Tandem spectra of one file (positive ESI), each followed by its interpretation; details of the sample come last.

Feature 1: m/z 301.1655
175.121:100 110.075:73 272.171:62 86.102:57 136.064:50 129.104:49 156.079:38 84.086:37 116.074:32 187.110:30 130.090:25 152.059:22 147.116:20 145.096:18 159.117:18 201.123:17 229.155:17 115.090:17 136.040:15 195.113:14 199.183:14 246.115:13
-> Small ions: 129.104 C6H13N2O+. No confident formula. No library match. Observed at 2.4 min.

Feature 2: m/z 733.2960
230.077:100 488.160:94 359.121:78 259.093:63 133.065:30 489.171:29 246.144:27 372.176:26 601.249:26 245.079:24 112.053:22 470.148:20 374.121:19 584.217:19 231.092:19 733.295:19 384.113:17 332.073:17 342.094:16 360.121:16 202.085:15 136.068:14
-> Assigned ions: 601.249 C24H37N6O12+, 259.093 C10H15N2O6+, 133.065 C9H9O+. Best ion formula, uncertain: C28H45N8O15+. Observed at 2.4 min.

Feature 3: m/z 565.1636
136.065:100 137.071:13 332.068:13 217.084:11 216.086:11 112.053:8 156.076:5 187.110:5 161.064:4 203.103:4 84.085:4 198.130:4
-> Best ion formula, uncertain: C20H26N10O8P+. Likely class: Purine nucleotides. Observed at 2.4 min.
Candidates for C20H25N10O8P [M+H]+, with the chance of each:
  dApdA, Nc1ncnc2c1ncn2C1CC(O)C(COP(=O)(O)OC2CC(n3cnc4c(N)ncnc43)OC2CO)O1, p=0.23
  Cc1cn(C2CC(N=[N+]=[N-])C(COP(=O)(O)OCC3CCC(n4cnc5c(N)ncnc54)O3)O2)c(=O)[nH]c1=O, p=0.08
  Nc1ncnc2c1ncn2C1CC(O)C(COP(=O)(O)OCC2OC(n3cnc4c(N)ncnc43)CC2O)O1, p=0.03
  other, p=0.66

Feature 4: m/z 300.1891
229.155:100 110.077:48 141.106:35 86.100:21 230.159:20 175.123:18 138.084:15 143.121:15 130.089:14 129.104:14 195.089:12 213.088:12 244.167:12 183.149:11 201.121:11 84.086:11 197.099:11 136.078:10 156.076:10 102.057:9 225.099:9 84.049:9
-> No confident formula. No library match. Observed at 2.5 min.

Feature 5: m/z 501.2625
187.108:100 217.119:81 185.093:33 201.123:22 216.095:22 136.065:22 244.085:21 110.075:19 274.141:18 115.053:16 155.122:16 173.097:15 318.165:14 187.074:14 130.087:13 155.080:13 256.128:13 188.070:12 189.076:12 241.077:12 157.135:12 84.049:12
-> Small ions: 157.135 C8H17N2O+, 130.087 C6H12NO2+. No confident formula. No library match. Observed at 2.4 min.

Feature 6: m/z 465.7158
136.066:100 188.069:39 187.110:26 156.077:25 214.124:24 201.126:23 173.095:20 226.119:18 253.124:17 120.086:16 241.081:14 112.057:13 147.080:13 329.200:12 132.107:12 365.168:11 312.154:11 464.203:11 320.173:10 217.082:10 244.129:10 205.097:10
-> Small ions: 156.077 C6H10N3O2+. No confident formula. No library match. Observed at 2.4 min.

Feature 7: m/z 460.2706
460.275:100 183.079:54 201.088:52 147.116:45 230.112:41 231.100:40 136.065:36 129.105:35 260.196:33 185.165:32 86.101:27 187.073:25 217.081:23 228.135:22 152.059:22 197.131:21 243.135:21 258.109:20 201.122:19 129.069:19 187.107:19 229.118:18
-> No confident formula. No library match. Observed at 2.4 min.

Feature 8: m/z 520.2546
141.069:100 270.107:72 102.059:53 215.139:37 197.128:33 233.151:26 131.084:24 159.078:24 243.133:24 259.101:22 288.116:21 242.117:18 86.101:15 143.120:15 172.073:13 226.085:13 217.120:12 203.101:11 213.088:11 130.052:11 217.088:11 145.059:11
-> Assigned ions: 215.139 C10H19N2O3+, 197.128 C10H17N2O2+. Ion C21H38N5O10+, likely [M+H]+ of C21H37N5O10; structure open. Observed at 2.5 min.

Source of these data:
Source: Mus musculus
Instrument: maXis 4G
Preparation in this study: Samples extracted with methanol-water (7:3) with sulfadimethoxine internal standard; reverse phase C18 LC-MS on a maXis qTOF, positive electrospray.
Material: jejunum
Treatment: PLT bile acid gavage
Extract: methanol-water (7:3)
Title: Bile acids gavage experiment
